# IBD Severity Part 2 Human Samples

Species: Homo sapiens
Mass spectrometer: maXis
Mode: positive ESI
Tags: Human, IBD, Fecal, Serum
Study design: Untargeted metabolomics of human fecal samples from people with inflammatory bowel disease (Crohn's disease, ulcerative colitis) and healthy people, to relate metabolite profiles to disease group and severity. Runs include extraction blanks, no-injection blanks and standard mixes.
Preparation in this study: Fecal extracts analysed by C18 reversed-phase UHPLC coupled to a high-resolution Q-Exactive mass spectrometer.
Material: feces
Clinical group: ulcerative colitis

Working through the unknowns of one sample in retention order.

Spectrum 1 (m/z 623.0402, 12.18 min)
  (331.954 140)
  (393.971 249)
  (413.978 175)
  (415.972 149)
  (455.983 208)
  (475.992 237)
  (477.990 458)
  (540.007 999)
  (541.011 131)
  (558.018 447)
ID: Likely inorganic or metal-containing ion. A better scan would help confirm this.

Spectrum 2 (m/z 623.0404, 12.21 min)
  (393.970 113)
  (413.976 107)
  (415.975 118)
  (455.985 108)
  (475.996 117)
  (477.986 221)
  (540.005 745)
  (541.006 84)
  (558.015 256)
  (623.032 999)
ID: Likely inorganic or metal-containing ion. A better scan would help confirm this.

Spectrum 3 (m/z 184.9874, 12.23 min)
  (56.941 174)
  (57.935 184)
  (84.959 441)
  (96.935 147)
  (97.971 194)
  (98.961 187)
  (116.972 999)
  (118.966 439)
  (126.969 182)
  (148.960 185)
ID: Likely inorganic or metal-containing ion.

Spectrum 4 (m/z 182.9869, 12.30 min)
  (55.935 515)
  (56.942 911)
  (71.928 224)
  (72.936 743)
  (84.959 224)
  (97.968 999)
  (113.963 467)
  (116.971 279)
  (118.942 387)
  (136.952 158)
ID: Likely inorganic or metal-containing ion.

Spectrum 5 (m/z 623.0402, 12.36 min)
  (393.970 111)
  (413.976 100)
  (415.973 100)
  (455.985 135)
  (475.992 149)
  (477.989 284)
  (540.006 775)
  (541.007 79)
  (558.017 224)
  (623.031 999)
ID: Likely inorganic or metal-containing ion. A better scan would help confirm this.
